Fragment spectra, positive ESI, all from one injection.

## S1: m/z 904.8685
mz 95.086 abund 42 <C7H11+>
mz 97.101 abund 17 <C7H13+>
mz 109.102 abund 19 <C8H13+>
mz 135.117 abund 20 <C10H15+>
mz 161.842 abund 13
mz 389.282 abund 15
mz 510.426 abund 12
mz 515.465 abund 13 <C31H63O5+>
mz 589.511 abund 16
mz 590.529 abund 15
mz 591.532 abund 73 <C38H71O4+>
mz 603.538 abund 31
mz 604.535 abund 33
mz 605.548 abund 100 <C39H73O4+>
mz 606.557 abund 16
mz 617.549 abund 39
mz 619.560 abund 67
Call: Tentative composition C58H114NO5+. The spectrum may be mixed. RT = 21.9 min CE 30.

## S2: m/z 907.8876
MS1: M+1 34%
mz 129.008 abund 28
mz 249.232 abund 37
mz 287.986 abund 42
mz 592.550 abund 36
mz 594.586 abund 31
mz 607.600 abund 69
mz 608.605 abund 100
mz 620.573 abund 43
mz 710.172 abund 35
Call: Tentative composition C58H116NO5+. The selected precursor is its M+1 isotope peak. RT = 21.9 min CE 30.

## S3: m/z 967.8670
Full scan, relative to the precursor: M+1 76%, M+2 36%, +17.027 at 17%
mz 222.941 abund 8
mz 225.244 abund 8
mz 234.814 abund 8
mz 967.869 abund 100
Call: Ion formula C61H116NaO6+; adduct and structure open. Another ion of the same compound would help confirm this. RT = 21.9 min CE 30.

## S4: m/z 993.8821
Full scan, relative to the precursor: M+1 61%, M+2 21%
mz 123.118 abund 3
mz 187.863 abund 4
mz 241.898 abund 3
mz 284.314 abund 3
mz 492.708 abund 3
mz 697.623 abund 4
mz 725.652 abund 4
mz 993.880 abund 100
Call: Ion formula C63H118NaO6+; adduct and structure open. Another ion of the same compound would help confirm this. RT = 21.9 min CE 30.

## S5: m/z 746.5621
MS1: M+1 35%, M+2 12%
mz 78.445 abund 17
mz 79.411 abund 16
mz 89.059 abund 93 <C4H9O2+>
mz 132.616 abund 16
mz 133.085 abund 100 <C6H13O3+>
mz 156.451 abund 20
mz 184.791 abund 18
Call: Tentative composition C37H80NO13+. RT = 21.9 min CE 30.

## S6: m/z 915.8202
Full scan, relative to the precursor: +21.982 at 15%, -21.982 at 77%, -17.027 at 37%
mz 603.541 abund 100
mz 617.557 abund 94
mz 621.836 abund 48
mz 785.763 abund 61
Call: Ion formula C58H108NO6+; adduct and structure open. The selected precursor is its M+1 isotope peak. RT = 21.9 min CE 30.

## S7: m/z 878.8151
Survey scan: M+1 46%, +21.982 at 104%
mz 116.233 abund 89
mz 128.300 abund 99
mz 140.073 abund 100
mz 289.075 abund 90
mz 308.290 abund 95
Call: Ion formula C55H108NO6+; adduct and structure open. A better scan would help confirm this. Much of the strong signal is not assigned to this ion. RT = 21.9 min CE 30.

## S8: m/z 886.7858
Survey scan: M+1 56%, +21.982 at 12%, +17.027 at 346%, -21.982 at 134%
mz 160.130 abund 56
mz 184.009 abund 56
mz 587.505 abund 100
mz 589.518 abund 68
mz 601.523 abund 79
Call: Ion formula C56H104NO6+; adduct and structure open. RT = 21.9 min CE 30.

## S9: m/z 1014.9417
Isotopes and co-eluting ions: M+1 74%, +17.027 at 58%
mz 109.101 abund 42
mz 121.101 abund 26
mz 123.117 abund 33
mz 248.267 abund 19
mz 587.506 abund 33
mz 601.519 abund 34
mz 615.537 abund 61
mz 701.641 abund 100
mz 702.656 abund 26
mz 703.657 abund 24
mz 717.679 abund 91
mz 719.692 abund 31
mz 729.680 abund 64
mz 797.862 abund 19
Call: C65H124NO6+; most likely C65H120O6 as [M+NH4]+. No structure assigned. RT = 21.9 min CE 30.

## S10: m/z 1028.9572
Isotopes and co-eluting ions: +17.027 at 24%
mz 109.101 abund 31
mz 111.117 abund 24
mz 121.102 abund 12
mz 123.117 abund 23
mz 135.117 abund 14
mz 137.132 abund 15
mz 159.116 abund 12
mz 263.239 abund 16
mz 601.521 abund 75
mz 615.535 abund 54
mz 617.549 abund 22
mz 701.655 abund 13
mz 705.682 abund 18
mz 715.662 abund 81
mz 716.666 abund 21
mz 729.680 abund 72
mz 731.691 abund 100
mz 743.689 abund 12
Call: C66H126NO6+; most likely C66H122O6 as [M+NH4]+. No structure assigned. RT = 21.9 min CE 30.

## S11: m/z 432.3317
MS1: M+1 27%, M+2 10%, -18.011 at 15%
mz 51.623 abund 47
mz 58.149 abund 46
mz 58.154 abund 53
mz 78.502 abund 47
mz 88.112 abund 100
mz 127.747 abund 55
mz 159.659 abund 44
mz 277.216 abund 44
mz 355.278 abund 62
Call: Ion formula C23H46NO6+; adduct and structure open. A better scan would help confirm this. Much of the strong signal is not assigned to this ion. RT = 21.9 min CE 30.

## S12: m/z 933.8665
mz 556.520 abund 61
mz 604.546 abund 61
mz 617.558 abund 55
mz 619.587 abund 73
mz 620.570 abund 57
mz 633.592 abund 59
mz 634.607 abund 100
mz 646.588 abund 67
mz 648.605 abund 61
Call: Ion formula C59H114NO6+; adduct and structure open. The selected precursor is its M+1 isotope peak. The spectrum may be mixed. RT = 21.9 min CE 30.

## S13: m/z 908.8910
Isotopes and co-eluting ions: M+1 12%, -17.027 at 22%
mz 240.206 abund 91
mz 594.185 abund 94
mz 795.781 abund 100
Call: Tentative composition C58H116NO5+. The selected precursor is its M+2 isotope peak. RT = 21.9 min CE 30.

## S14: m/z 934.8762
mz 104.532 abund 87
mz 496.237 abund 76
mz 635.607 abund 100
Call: Ion formula C59H116NO6+; adduct and structure open. A better scan would help confirm this. The spectrum may be mixed. RT = 21.9 min CE 30.

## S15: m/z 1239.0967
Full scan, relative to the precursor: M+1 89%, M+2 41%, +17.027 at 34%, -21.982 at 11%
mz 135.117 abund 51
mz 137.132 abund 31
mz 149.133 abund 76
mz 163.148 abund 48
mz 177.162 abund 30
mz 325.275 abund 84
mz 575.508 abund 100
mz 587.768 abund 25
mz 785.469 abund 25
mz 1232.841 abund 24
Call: Fragments with one fitting formula: 163.148 C12H19+, 137.132 C10H17+, 135.117 C10H15+. RT = 21.9 min CE 30.

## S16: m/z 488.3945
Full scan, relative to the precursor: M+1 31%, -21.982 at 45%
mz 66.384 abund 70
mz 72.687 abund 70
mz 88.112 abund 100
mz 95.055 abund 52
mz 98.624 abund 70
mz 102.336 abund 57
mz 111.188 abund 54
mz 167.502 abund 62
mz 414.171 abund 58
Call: Tentative composition C27H54NO6+. Much of the strong signal is not assigned to this ion. RT = 21.9 min CE 30.

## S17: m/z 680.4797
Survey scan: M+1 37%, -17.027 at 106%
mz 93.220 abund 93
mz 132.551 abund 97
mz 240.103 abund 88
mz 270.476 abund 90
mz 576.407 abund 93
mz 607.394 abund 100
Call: Tentative composition C42H67NO4P+. A better scan would help confirm this. RT = 21.9 min CE 30.

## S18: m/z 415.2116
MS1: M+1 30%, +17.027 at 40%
mz 82.928 abund 18
mz 88.112 abund 16
mz 89.913 abund 18
mz 119.085 abund 100 <C9H11+>
mz 152.197 abund 19
mz 308.324 abund 18
Call: Tentative composition C24H31O6+. A better scan would help confirm this. RT = 21.9 min CE 30.
Ranked candidates: 0.21 Schizandrin, COc1cc2c(c(OC)c1OC)-c1c(cc(OC)c(OC)c1OC)CC(C)(O)C(C)C2 as [M+H-H2O]+; 0.03 CCc1ccc(C2OC3COC(c4ccc(CC)cc4)OC3C(C(O)CO)O2)cc1 as [M+H]+; 0.76 none of these

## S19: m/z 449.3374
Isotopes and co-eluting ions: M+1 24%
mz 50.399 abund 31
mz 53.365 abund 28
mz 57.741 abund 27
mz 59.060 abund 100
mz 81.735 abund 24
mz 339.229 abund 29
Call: Tentative composition C26H45N2O4+. A better scan would help confirm this. RT = 21.9 min CE 30.

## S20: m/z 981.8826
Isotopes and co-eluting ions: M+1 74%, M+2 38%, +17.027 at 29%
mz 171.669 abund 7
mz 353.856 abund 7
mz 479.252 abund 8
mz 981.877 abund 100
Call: Ion formula C62H118NaO6+; adduct and structure open. Another ion of the same compound would help confirm this. RT = 21.9 min CE 30.

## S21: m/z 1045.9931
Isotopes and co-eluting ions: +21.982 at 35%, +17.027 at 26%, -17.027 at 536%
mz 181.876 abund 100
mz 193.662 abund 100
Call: Tentative composition C67H130NO6+. The selected precursor is its M+1 isotope peak. RT = 21.9 min CE 30.

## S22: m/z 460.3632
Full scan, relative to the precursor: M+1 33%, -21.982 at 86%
mz 119.085 abund 50 <C9H11+>
mz 159.065 abund 100 <C7H11O4+>
mz 160.175 abund 16
mz 200.007 abund 15
mz 383.314 abund 63 <C23H43O4+ (loss of C2H7NO2)>
Call: Tentative composition C25H50NO6+. RT = 21.9 min CE 30.

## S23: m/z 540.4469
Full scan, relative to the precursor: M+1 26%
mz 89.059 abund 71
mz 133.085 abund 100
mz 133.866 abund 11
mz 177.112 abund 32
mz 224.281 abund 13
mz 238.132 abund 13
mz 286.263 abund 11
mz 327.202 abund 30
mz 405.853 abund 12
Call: [M+NH4]+ of C28H58O8; a weak lead is CCCCCCCCCCCCCCOCCOCCOCCOCCOCCOCCOCCO or something close to it. Class: Organooxygen compounds. RT = 21.9 min CE 30.
Ranked candidates for C28H58O8 [M+NH4]+: 0.58 CCCCCCCCCCCCCCOCCOCCOCCOCCOCCOCCOCCO; 0.42 none of these

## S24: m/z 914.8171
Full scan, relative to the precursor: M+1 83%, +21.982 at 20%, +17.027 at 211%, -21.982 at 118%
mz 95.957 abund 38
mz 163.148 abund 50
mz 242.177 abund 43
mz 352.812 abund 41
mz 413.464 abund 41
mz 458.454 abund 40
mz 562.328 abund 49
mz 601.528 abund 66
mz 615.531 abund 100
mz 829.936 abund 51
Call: Ion formula C58H108NO6+; adduct and structure open. RT = 21.9 min CE 30.

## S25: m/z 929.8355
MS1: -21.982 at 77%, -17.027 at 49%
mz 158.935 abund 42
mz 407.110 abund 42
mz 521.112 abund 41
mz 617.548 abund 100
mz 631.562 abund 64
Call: Tentative composition C59H110NO6+. The selected precursor is its M+1 isotope peak. RT = 21.9 min CE 30.

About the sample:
Organism or sample type: Caenorhabditis elegans
Acquired on: Thermo Orbitrap ID-X Tribrid
Study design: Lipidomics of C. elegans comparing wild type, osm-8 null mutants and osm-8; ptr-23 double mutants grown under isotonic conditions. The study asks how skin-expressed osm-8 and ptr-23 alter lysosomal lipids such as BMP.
Method: positive mode lipidomics, C18
Medium: NGM plates with OP50, 51 mM NaCl
Material: whole worms (day 1 adults)
Time: day 1 adult
Genotype: wild type
Data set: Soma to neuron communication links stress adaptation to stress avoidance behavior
